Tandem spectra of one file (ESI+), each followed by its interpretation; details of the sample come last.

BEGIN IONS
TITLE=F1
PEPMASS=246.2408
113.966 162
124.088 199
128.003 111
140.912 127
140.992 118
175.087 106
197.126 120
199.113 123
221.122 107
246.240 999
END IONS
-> Tentative composition C14H32NO2+. This scan alone may not settle the call. Much of the strong signal is not assigned to this ion. tR 204 s.

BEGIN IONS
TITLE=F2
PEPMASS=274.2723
106.086 128 C4H12NO2+
149.066 35
152.948 55
158.931 32
170.955 43
187.923 37
230.248 41 C14H32NO+ (loss of C2H4O)
256.261 278 C16H34NO+ (loss of H2O)
257.261 58
274.271 999 C16H36NO2+ precursor
END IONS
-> Tentative composition C16H36NO2+. Confidence 0.85. tR 249 s.
Structure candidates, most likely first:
Palmitic acid, CCCCCCCCCCCCCCCC(=O)O as [M+NH4]+ (0.18)
Lauryldiethanolamine, CCCCCCCCCCCCN(CCO)CCO as [M+H]+ (0.03)
not listed (0.79)

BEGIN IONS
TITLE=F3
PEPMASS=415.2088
104.059 88
107.085 89 C8H11+
119.085 999 C9H11+
120.088 112
133.064 156 C9H9O+
135.079 112 C9H11O+
136.077 70
295.199 92
331.219 96
334.212 82
END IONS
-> Ion C22H32NaO6+, likely [M+Na]+ of C22H32O6; structure open. Confidence 0.72. tR 296 s.

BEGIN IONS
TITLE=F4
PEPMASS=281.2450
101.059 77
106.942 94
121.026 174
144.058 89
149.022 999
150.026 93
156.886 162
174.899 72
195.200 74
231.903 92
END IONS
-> Tentative composition C18H33O2+. This scan alone may not settle the call. Much of the strong signal is not assigned to this ion. tR 437 s.

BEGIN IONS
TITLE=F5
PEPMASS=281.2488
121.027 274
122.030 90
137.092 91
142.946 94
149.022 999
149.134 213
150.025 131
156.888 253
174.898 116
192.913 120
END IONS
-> Tentative composition C18H33O2+. This scan alone may not settle the call. Much of the strong signal is not assigned to this ion. tR 441 s.

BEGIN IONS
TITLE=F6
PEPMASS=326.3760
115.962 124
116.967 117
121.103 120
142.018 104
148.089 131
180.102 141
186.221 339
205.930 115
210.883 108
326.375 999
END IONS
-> Tentative composition C22H48N+. This scan alone may not settle the call. tR 470 s.

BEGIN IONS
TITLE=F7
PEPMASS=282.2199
115.962 126
134.096 763 C9H12N+
150.026 144
207.885 92
210.128 120 C15H16N+ (loss of C5H12)
211.133 287
217.871 98
233.895 127
238.877 207
282.219 999 C20H28N+ precursor
END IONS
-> Ion C20H28N+, likely [M+H]+ of C20H27N; structure open. This scan alone may not settle the call. Confidence 0.86. tR 555 s.
Structure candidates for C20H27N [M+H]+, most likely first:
DBDPA, CC(C)(C)c1ccc(Nc2ccc(C(C)(C)C)cc2)cc1 (0.36)
N-phenyl-4-(2,4,4-trimethylpentan-2-yl)aniline, CC(C)(C)CC(C)(C)c1ccc(Nc2ccccc2)cc1 (0.25)
not listed (0.39)

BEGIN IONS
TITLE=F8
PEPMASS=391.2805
98.100 65
121.026 95
137.004 61
149.022 999 C8H5O3+
150.025 95
174.997 63
204.024 75
241.110 72
295.889 78
391.282 103 C24H39O4+ precursor
END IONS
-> Tentative composition C24H39O4+. Likely class: Benzene and substituted derivatives. This scan alone may not settle the call. Confidence 0.85. tR 672 s.

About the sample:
Instrument: maXis
Run type: blank
Method: organic extract, maXis
Dataset: Human dataset
